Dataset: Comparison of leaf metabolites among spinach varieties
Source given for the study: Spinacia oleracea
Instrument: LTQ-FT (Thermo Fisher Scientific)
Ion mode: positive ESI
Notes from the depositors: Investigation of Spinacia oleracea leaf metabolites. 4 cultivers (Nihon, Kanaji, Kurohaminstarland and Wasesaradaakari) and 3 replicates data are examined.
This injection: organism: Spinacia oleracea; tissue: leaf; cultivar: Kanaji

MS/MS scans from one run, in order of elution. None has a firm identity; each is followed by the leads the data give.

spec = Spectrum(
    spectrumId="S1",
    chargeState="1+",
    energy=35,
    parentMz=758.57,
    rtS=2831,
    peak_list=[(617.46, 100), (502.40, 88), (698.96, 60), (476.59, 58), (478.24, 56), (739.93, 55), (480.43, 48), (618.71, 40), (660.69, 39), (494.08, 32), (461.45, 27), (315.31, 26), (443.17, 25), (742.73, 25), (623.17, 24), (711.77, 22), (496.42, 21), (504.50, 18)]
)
Tentative composition C42H81NO8P+. This spectrum alone may not be enough to confirm it.

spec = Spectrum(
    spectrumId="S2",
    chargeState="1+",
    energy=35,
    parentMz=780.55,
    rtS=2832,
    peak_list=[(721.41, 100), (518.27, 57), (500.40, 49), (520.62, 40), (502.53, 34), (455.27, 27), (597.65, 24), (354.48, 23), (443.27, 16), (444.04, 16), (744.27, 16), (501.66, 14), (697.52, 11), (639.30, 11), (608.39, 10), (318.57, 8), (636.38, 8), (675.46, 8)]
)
Tentative composition C44H79NO8P+. This spectrum alone may not be enough to confirm it.

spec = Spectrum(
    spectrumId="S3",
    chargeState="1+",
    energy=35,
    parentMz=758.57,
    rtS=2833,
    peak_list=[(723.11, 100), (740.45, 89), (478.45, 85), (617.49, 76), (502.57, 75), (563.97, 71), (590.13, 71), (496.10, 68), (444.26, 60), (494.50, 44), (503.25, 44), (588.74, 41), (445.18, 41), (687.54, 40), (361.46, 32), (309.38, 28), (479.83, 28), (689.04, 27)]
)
Tentative composition C42H81NO8P+. This spectrum alone may not be enough to confirm it.

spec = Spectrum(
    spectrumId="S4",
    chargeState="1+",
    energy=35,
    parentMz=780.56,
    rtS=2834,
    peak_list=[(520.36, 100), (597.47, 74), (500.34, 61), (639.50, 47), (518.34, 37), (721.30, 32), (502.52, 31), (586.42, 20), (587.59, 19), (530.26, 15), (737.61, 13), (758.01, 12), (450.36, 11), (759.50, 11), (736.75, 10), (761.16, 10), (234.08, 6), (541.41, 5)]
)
Tentative composition C44H79NO8P+. This spectrum alone may not be enough to confirm it.

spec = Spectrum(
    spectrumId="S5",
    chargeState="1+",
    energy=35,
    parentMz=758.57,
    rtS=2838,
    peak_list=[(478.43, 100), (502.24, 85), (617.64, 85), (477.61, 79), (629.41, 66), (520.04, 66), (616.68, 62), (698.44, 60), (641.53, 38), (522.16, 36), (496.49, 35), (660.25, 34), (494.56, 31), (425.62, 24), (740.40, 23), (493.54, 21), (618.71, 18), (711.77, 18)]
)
Tentative composition C42H81NO8P+. This spectrum alone may not be enough to confirm it.

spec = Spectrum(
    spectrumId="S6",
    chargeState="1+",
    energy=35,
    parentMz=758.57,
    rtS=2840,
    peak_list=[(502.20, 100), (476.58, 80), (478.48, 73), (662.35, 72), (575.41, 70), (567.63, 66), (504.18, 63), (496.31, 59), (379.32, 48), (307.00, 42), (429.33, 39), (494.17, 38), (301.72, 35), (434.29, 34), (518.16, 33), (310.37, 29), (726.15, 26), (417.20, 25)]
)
Tentative composition C42H81NO8P+. This spectrum alone may not be enough to confirm it.

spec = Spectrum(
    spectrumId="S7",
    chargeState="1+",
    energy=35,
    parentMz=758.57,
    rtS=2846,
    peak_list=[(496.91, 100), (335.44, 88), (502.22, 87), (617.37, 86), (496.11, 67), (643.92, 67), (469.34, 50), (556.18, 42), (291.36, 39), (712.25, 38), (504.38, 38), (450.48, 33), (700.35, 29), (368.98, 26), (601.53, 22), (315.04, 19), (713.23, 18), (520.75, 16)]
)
Tentative composition C42H81NO8P+. This spectrum alone may not be enough to confirm it.

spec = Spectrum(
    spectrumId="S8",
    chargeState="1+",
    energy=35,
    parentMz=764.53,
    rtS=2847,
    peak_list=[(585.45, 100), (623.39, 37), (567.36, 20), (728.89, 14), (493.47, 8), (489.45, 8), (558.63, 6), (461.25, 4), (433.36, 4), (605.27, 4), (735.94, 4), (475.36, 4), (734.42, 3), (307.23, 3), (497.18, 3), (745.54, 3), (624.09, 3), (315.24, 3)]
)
Tentative composition C43H75NO8P+. This spectrum alone may not be enough to confirm it. Estimated probability 0.67.

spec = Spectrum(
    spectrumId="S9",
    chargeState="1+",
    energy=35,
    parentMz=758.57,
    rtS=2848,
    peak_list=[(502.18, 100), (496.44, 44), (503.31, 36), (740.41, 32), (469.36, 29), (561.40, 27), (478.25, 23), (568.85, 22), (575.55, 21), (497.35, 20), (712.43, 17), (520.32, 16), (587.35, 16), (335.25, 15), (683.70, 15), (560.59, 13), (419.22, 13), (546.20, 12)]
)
Tentative composition C42H81NO8P+. This spectrum alone may not be enough to confirm it.

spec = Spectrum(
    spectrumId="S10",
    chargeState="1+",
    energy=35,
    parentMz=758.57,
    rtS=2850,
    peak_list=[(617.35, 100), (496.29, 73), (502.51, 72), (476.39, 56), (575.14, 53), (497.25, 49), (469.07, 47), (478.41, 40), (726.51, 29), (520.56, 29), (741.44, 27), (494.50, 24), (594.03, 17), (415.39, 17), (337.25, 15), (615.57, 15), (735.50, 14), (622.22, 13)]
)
Tentative composition C42H81NO8P+. This spectrum alone may not be enough to confirm it.

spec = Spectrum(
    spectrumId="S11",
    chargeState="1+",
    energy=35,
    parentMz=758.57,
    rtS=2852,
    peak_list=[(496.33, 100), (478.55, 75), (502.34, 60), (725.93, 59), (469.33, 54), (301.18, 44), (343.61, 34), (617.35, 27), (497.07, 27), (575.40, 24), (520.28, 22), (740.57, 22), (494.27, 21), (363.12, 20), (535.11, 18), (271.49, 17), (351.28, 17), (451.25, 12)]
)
Tentative composition C42H81NO8P+. This spectrum alone may not be enough to confirm it.

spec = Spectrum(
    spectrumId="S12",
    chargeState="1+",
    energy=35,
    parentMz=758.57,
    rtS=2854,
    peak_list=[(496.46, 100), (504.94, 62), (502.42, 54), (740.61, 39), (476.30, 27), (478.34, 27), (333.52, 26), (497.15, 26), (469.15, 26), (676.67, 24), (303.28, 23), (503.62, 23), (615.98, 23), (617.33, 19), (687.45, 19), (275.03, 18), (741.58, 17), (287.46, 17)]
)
Tentative composition C42H81NO8P+. This spectrum alone may not be enough to confirm it.

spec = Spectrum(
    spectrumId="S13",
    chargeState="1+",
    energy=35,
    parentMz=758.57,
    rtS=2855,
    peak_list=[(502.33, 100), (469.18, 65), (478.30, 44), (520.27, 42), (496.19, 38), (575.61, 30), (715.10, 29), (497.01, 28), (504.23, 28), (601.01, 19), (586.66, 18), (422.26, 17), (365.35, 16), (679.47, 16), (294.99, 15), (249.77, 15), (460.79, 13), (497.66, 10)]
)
Tentative composition C42H81NO8P+. This spectrum alone may not be enough to confirm it.

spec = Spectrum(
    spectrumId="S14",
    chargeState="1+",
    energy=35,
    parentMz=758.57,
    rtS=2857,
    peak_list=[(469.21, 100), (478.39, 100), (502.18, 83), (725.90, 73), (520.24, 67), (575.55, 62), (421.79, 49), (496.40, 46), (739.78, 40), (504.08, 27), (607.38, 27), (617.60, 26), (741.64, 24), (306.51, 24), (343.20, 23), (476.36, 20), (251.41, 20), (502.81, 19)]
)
Tentative composition C42H81NO8P+. This spectrum alone may not be enough to confirm it.

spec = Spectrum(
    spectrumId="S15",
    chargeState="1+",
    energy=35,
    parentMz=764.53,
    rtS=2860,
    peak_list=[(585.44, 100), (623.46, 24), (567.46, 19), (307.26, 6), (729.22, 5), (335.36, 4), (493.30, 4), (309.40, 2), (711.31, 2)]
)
Tentative composition C43H75NO8P+. This spectrum alone may not be enough to confirm it.

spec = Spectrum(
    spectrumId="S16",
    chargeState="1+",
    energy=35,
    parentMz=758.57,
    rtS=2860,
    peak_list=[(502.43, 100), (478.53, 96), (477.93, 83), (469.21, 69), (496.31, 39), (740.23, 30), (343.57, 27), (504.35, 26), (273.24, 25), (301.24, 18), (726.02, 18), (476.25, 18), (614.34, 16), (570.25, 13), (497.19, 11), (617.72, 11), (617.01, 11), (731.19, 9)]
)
Tentative composition C42H81NO8P+. This spectrum alone may not be enough to confirm it.

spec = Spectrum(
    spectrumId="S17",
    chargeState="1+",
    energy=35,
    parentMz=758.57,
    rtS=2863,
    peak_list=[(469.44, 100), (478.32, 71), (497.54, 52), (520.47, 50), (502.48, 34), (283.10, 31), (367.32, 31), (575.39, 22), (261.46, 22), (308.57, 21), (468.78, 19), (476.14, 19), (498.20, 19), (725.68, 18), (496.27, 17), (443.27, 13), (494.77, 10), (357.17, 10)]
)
Tentative composition C42H81NO8P+. This spectrum alone may not be enough to confirm it.

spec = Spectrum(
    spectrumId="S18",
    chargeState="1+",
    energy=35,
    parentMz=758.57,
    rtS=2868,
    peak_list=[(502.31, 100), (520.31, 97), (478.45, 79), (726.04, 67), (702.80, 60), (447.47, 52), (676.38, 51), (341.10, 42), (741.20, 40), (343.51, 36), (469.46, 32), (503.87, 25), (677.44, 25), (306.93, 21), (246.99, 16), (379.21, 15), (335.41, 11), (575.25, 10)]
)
Tentative composition C42H81NO8P+. This spectrum alone may not be enough to confirm it.

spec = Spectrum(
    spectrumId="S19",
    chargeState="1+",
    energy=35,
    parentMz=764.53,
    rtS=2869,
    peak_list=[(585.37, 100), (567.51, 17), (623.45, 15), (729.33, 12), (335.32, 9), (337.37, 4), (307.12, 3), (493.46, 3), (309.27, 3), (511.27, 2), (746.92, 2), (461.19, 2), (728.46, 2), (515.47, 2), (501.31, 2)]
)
Tentative composition C43H75NO8P+. This spectrum alone may not be enough to confirm it.

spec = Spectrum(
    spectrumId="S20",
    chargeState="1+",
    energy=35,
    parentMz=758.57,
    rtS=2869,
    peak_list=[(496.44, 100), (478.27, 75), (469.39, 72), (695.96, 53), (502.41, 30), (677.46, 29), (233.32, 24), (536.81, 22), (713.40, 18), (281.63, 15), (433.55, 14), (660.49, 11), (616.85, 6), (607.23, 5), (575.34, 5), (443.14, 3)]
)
Tentative composition C42H81NO8P+. This spectrum alone may not be enough to confirm it. Estimated probability 0.74.

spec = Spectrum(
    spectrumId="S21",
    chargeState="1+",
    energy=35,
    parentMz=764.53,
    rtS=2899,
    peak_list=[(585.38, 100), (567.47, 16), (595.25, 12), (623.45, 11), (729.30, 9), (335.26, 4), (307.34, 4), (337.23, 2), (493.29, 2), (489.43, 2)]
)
Tentative composition C43H75NO8P+. This spectrum alone may not be enough to confirm it. Estimated probability 0.54.

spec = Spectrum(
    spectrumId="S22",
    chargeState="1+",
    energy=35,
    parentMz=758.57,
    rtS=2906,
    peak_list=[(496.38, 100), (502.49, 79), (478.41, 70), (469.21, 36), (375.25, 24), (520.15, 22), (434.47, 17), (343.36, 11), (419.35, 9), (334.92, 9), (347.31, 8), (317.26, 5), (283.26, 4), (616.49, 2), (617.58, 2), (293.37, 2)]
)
Tentative composition C42H81NO8P+. This spectrum alone may not be enough to confirm it. Estimated probability 0.68.

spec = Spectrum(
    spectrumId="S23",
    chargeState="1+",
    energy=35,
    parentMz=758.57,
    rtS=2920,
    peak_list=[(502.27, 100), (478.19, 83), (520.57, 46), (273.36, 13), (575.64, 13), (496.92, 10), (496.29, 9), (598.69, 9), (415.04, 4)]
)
Tentative composition C42H81NO8P+. This spectrum alone may not be enough to confirm it.

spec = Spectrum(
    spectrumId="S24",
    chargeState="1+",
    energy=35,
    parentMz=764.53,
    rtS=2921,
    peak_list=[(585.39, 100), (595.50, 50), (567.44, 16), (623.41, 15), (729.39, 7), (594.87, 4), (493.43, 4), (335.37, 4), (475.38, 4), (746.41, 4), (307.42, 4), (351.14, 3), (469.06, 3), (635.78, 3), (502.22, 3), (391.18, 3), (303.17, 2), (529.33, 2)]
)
Tentative composition C43H75NO8P+. This spectrum alone may not be enough to confirm it. Estimated probability 0.73.

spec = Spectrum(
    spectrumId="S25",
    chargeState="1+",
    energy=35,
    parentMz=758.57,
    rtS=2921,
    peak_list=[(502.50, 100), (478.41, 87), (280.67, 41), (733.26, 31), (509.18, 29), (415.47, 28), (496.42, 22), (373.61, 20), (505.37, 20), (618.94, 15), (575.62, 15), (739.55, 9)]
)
Tentative composition C42H81NO8P+. This spectrum alone may not be enough to confirm it.
